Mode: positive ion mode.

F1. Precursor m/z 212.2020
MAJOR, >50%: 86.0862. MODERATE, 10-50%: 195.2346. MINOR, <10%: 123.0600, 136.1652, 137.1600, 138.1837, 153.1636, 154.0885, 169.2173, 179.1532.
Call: Tentative composition C13H26NO+. Much of the strong signal is not assigned to this ion. tR 26.7 min.

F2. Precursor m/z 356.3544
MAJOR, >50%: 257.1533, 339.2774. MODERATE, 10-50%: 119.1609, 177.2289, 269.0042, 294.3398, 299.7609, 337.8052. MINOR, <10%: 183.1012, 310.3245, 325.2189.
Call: Tentative composition C22H46NO2+. Much of the strong signal is not assigned to this ion. tR 27.1 min.

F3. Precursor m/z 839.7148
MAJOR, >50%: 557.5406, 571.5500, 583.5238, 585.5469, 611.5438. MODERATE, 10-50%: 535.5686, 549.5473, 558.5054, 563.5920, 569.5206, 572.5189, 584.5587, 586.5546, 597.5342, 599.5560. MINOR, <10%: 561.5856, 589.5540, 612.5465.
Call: Composition C52H96NaO6+; not identified further. This ion alone may not settle the call. tR 27.6 min.

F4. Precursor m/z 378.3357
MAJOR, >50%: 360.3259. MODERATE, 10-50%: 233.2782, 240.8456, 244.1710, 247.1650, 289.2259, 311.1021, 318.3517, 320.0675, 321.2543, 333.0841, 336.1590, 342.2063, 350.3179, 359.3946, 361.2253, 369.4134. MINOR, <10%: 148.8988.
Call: Composition C22H45NNaO2+; not identified further. This ion alone may not settle the call. Much of the strong signal is not assigned to this ion. tR 27.0 min.

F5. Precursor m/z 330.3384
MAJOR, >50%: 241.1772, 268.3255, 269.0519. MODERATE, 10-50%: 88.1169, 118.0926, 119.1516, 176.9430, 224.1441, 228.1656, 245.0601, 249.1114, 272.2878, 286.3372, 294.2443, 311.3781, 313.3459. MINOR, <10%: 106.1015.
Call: Tentative composition C20H44NO2+. Much of the strong signal is not assigned to this ion. tR 26.7 min.

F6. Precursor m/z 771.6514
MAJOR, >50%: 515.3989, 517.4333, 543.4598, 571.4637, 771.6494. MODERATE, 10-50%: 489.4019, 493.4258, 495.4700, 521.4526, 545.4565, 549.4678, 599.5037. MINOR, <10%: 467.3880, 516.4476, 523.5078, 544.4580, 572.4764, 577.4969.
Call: Tentative composition C47H88NaO6+. This ion alone may not settle the call. tR 26.8 min.

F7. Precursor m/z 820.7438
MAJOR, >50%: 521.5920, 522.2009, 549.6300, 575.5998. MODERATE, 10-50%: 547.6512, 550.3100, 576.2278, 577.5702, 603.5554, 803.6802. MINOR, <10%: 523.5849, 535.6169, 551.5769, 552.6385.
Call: Tentative composition C51H98NO6+. tR 27.3 min.

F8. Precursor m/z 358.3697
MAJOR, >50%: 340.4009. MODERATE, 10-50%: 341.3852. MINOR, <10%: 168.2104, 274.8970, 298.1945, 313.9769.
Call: Tentative composition C22H48NO2+. tR 27.5 min.

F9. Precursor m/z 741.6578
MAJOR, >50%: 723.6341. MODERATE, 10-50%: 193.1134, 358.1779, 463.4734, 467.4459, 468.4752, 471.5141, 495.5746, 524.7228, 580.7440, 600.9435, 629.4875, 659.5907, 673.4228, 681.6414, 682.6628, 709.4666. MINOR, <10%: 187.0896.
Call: Tentative composition C44H89N2O4S+. This ion alone may not settle the call. tR 27.2 min.

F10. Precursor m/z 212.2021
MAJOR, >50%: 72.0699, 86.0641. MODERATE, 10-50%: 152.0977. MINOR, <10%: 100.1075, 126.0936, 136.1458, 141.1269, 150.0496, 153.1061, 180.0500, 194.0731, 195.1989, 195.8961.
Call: Tentative composition C13H26NO+. This scan alone may not settle the call. Much of the strong signal is not assigned to this ion. tR 27.5 min.

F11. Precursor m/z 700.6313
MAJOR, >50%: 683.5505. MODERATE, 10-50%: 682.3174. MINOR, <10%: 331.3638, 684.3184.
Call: Tentative composition C42H86NO4S+. This scan alone may not settle the call. Much of the strong signal is not assigned to this ion. tR 27.2 min.

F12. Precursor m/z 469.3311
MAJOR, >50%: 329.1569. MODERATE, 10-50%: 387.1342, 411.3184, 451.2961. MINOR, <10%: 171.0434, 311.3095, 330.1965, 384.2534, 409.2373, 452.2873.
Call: Tentative composition C28H46NaO4+. This scan alone may not settle the call. Much of the strong signal is not assigned to this ion. tR 27.1 min.

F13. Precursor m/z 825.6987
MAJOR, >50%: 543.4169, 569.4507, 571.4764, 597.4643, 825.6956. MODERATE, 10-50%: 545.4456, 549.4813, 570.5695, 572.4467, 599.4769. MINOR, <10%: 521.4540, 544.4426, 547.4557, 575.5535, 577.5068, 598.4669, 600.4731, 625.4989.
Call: Composition C51H94NaO6+; not identified further. This scan alone may not settle the call. tR 27.5 min.

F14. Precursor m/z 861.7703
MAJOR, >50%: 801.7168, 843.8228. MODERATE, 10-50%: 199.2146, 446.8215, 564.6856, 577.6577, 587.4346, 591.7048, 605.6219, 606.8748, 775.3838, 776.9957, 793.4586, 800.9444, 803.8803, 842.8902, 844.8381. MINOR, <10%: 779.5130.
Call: Tentative composition C53H101N2O6+. This ion alone may not settle the call. tR 27.4 min.

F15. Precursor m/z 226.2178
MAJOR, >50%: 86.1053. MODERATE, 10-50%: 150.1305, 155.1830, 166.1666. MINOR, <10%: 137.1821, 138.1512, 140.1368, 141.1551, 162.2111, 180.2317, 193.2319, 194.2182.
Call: Tentative composition C14H28NO+. This scan alone may not settle the call. Much of the strong signal is not assigned to this ion. tR 26.7 min.

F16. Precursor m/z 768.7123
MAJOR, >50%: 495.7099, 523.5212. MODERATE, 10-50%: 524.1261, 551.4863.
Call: Tentative composition C47H94NO6+. Much of the strong signal is not assigned to this ion. tR 27.3 min.

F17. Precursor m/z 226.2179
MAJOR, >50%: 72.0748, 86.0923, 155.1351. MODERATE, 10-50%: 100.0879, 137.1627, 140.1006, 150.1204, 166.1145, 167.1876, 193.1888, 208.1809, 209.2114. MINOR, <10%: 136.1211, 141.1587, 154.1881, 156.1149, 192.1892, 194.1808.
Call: Tentative composition C14H28NO+. This scan alone may not settle the call. Much of the strong signal is not assigned to this ion. tR 27.1 min.

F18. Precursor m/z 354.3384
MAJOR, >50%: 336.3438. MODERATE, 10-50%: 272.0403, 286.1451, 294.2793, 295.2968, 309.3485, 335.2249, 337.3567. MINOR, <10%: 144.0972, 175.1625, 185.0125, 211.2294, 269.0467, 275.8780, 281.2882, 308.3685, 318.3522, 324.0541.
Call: Tentative composition C22H44NO2+. Much of the strong signal is not assigned to this ion. tR 27.1 min.

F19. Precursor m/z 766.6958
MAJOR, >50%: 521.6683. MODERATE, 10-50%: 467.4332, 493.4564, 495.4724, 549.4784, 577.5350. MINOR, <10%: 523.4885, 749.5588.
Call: Tentative composition C47H92NO6+. tR 26.8 min.

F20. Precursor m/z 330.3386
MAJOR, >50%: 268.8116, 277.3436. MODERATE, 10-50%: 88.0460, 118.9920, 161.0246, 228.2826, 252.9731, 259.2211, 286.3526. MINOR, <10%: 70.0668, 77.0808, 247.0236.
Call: Likely formula C20H40O2 ([M+NH4]+, ion C20H44NO2+). Much of the strong signal is not assigned to this ion. tR 27.4 min.

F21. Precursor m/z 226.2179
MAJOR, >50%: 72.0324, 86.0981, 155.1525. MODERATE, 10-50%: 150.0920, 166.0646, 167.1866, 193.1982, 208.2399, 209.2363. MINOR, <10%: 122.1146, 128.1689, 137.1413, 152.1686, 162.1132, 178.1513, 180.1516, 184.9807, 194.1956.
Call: Composition C14H28NO+; not identified further. This scan alone may not settle the call. Much of the strong signal is not assigned to this ion. tR 27.4 min.

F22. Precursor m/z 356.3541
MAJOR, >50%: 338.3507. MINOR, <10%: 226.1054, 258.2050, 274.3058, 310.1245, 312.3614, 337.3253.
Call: Tentative composition C22H46NO2+. Much of the strong signal is not assigned to this ion. tR 26.6 min.

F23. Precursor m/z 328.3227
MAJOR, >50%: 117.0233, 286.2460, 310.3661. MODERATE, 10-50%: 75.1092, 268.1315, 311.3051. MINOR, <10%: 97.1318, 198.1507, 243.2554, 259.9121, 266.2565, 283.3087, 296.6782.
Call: Tentative composition C20H42NO2+. Much of the strong signal is not assigned to this ion. tR 27.2 min.

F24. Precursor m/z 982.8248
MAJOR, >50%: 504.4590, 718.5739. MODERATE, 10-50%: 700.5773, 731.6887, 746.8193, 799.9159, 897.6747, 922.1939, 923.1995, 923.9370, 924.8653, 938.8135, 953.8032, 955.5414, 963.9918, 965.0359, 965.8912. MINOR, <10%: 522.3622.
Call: Composition C58H113NO8P+; not identified further. This ion alone may not settle the call. tR 27.2 min.

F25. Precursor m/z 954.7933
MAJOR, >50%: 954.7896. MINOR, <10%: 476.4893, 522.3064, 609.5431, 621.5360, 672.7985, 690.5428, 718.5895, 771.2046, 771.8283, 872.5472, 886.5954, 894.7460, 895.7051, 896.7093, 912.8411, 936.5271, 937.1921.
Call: Tentative composition C56H109NO8P+. This ion alone may not settle the call. tR 26.7 min.

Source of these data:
Organism: Homo sapiens
Acquired on: LTQ Orbitrap Velos
Preparation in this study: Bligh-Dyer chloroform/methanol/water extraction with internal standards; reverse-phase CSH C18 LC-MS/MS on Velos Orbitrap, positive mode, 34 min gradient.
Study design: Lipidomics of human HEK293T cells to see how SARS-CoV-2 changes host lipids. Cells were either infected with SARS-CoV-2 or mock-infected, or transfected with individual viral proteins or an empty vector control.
Strain: HEK293T
Time: 48 h
Treatment: empty vector control (PLVX)
Material: cells
Dataset: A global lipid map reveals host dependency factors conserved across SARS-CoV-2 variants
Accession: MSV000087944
